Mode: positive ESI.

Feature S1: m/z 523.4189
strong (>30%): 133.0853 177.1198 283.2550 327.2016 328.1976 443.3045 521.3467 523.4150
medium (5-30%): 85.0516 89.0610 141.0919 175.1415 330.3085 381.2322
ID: Tentative composition C28H59O8+. Some main peaks are unassigned, so the spectrum may be mixed. Retention 444 s.

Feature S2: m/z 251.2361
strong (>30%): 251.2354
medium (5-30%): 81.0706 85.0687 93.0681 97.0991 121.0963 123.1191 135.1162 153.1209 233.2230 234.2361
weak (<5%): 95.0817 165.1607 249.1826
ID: C17H31O+; most likely C17H30O as [M+H]+. No structure assigned. Retention 454 s.

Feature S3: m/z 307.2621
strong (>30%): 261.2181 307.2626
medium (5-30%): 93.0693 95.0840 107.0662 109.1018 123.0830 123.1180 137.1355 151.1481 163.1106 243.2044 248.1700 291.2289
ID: Composition C20H35O2+; not identified further. Retention 428 s.

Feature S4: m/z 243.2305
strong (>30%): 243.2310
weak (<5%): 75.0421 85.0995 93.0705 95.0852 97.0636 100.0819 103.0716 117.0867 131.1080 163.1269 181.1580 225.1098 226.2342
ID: Composition C15H31O2+; not identified further. Retention 438 s.

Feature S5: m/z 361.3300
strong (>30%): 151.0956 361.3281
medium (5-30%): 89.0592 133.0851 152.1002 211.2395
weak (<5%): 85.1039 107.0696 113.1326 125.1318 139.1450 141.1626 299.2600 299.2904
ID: Tentatively 2-[2-(2-pentadecoxyethoxy)ethoxy]ethanol, CCCCCCCCCCCCCCCOCCOCCOCCO or a related isomer (C21H44O4, [M+H]+). Class: Organooxygen compounds. Retention 434 s.
Ranked candidates for C21H44O4 [M+H]+: 2-[2-(2-pentadecoxyethoxy)ethoxy]ethanol, CCCCCCCCCCCCCCCOCCOCCOCCO 66%; not listed 34%

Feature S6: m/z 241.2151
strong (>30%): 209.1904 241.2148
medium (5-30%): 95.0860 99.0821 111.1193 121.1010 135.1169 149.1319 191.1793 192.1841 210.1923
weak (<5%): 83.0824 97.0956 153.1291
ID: Neutral losses: CH4O to 209.1904. Tentatively the lipid FA 14:1 methyl ester (C15H28O2, [M+H]+). Retention 455 s.

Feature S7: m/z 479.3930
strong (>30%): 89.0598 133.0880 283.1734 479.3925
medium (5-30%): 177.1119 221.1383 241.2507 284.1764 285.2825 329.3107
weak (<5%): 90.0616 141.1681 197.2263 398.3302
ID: C26H55O7+; most likely C26H54O7 as [M+H]+. No structure assigned. This scan alone may not settle the call. Retention 443 s.
Ranked candidates for C26H54O7 [M+H]+: 3,6,9,12,15,18-Hexaoxadotriacontan-1-ol, CCCCCCCCCCCCCCOCCOCCOCCOCCOCCOCCO 31%; CCCCCCCCCCOCCOCCOCCOCCOCCOCCCCCCO 5%; CCCCCCCCOCCOCCOCCOCCOCCOCCOCCCCCC 4%; CCCCCCCOCCOCCOCCOCCOCCOCCOCCCCCCC 3%; not listed 57%

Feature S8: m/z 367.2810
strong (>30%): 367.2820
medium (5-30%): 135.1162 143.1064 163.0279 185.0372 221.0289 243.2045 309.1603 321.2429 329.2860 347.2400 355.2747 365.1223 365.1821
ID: Composition C20H40NaO4+; not identified further. Another ion of the same compound would help confirm this. Retention 454 s.

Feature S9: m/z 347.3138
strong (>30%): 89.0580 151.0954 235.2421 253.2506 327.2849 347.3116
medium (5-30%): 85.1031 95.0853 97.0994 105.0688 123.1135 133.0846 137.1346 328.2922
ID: Low-mass fragments fit 95.0853 C7H11+. No formula scored well. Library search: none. Retention 446 s.

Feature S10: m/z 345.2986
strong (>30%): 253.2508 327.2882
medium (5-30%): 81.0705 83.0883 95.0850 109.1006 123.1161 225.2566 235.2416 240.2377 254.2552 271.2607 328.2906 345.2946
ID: Neutral losses: H2O to 327.2882. Tentatively the lipid MG 17:0 (C20H40O4, [M+H]+). Retention 449 s.

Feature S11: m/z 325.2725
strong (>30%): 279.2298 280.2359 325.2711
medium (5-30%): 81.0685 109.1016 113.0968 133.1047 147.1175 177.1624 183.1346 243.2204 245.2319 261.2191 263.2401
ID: Neutral losses: C2H6O to 279.2298. C20H37O3+; most likely C20H36O3 as [M+H]+. No structure assigned. Retention 453 s.

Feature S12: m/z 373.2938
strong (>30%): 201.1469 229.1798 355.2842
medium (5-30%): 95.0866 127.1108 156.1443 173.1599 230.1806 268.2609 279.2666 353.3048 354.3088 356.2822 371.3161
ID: Neutral losses: H2O to 355.2842. Tentative composition C21H41O5+. Retention 459 s.

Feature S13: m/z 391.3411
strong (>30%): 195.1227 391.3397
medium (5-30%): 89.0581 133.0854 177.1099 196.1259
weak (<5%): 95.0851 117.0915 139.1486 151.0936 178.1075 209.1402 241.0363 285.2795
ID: C22H47O5+; most likely C22H46O5 as [M+H]+. No structure assigned. Class: Organooxygen compounds. This scan alone may not settle the call. Retention 446 s.
Ranked candidates for C22H46O5 [M+H]+: 2-[2-[2-(2-tetradecoxyethoxy)ethoxy]ethoxy]ethanol, CCCCCCCCCCCCCCOCCOCCOCCOCCO 47%; not listed 53%

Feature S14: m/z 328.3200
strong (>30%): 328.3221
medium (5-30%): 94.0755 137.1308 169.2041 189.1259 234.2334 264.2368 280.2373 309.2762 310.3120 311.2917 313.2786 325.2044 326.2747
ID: Tentative composition C20H42NO2+. Retention 450 s.

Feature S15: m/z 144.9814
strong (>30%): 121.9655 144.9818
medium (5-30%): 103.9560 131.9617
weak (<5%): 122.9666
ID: Likely inorganic or metal-containing ion. Retention 457 s.

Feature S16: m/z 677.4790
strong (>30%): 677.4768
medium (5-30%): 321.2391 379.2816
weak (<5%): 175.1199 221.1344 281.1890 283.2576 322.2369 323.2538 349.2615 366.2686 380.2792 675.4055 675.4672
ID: Tentative composition C34H70NaO11+. Another ion of the same compound would help confirm this. Retention 439 s.

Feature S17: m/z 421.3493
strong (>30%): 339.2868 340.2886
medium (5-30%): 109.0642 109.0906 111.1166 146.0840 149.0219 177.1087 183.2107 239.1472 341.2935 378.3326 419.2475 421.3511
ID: C23H49O6+; most likely C23H48O6 as [M+H]+. No structure assigned. This scan alone may not settle the call. Retention 425 s.
Ranked candidates for C23H48O6 [M+H]+: 2-[2-[2-[2-(2-tridecoxyethoxy)ethoxy]ethoxy]ethoxy]ethanol, CCCCCCCCCCCCCOCCOCCOCCOCCOCCO 30%; CCCCCCCOCCOCCOCCOCCOCCOCCCCCC 8%; CCCCCCCCOCCOCCOCCOCCOCCOCCCCC 8%; CCC(CCCCCCOCCOCCOCCOCCOCCO)CC(C)C 4%; CCCCCCCC(CCCCC)OCCOCCOCCOCCOCCO 4%; not listed 46%

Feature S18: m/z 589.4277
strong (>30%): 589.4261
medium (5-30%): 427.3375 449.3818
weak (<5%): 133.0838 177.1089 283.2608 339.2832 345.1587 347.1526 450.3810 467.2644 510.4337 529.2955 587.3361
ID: Composition C30H62NaO9+; not identified further. Another ion of the same compound would help confirm this. Retention 442 s.

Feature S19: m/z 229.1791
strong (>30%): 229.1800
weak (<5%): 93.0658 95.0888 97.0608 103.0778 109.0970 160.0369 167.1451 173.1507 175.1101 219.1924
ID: Tentative composition C13H25O3+. Retention 459 s.

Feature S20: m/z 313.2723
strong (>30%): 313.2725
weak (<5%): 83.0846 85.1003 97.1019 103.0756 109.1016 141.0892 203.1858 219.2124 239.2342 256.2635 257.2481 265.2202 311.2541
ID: Tentative composition C19H37O3+. Retention 427 s.

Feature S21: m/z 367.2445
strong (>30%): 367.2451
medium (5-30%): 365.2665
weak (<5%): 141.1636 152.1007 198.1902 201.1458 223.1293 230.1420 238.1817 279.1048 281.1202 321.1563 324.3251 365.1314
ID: Composition C19H36NaO5+; not identified further. Another ion of the same compound would help confirm this. Retention 423 s.

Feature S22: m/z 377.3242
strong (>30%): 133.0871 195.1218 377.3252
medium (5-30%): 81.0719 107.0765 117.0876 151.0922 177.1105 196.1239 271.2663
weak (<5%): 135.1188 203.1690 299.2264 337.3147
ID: C21H45O5+; most likely C21H44O5 as [M+H]+. No structure assigned. This scan alone may not settle the call. Retention 425 s.
Ranked candidates for C21H44O5 [M+H]+: 2-[2-[2-(2-tridecoxyethoxy)ethoxy]ethoxy]ethanol, CCCCCCCCCCCCCOCCOCCOCCOCCO 31%; 2-[2-[2-(2-tridecan-7-yloxyethoxy)ethoxy]ethoxy]ethanol, CCCCCCC(CCCCCC)OCCOCCOCCOCCO 4%; 2-[2-[2-(2-tridecan-6-yloxyethoxy)ethoxy]ethoxy]ethanol, CCCCCCCC(CCCCC)OCCOCCOCCOCCO 4%; 1-[2-[2-[2-(2-hexoxyethoxy)ethoxy]ethoxy]ethoxy]heptane, CCCCCCCOCCOCCOCCOCCOCCCCCC 4%; 2-[2-[2-(2-tridecan-5-yloxyethoxy)ethoxy]ethoxy]ethanol, CCCCCCCCC(CCCC)OCCOCCOCCOCCO 4%; not listed 53%

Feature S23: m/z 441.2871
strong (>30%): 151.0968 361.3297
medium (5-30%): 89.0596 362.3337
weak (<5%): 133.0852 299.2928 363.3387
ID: Neutral losses: SO3 to 361.3297. Tentatively 2-[2-(2-pentadecoxyethoxy)ethoxy]ethyl hydrogen sulfate, CCCCCCCCCCCCCCCOCCOCCOCCOS(=O)(=O)O or a related isomer (C21H44O7S, [M+H]+). Class: Organic sulfuric acids and derivatives. Retention 436 s.
Ranked candidates for C21H44O7S [M+H]+: 2-[2-(2-pentadecoxyethoxy)ethoxy]ethyl hydrogen sulfate, CCCCCCCCCCCCCCCOCCOCCOCCOS(=O)(=O)O 63%; not listed 37%

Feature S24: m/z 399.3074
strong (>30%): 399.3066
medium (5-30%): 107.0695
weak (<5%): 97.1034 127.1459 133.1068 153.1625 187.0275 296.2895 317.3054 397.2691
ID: C21H44NaO5+; most likely C21H44O5 as [M+Na]+. No structure assigned. Another ion of the same compound would help confirm this. Retention 425 s.

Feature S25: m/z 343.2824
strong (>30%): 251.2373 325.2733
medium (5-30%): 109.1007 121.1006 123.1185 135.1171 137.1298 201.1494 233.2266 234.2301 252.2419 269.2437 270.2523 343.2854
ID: Neutral losses: H2O to 325.2733. C20H39O4+; most likely C20H38O4 as [M+H]+. No structure assigned. Class: Glycerolipids. Retention 424 s.

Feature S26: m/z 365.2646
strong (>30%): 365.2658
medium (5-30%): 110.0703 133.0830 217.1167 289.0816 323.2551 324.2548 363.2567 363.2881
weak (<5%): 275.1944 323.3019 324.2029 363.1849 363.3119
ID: Neutral losses: C2H2O to 323.2551. Tentative composition C22H37O4+. This scan alone may not settle the call. Retention 431 s.

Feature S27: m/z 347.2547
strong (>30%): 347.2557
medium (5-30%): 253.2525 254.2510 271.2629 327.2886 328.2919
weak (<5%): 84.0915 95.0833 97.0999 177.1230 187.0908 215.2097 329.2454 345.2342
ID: Neutral losses: H2O to 329.2454. Composition C20H36NaO3+; not identified further. Another ion of the same compound would help confirm this. Retention 453 s.

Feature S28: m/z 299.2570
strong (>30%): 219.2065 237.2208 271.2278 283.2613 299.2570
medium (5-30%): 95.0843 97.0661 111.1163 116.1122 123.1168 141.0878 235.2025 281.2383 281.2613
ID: Composition C18H35O3+; not identified further. Retention 439 s.

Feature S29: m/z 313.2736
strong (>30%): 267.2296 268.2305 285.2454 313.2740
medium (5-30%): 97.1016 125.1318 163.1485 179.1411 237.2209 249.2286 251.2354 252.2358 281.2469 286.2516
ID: Neutral losses: CH4O to 281.2469. Tentative composition C19H37O3+. Retention 451 s.

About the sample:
Species: Homo sapiens
MS platform: maXis
Preparation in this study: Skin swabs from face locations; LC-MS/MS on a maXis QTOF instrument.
Treatment: Colgate facial cleanser
Material: facial skin swab
Time: day 14, 84 hours after use
Title: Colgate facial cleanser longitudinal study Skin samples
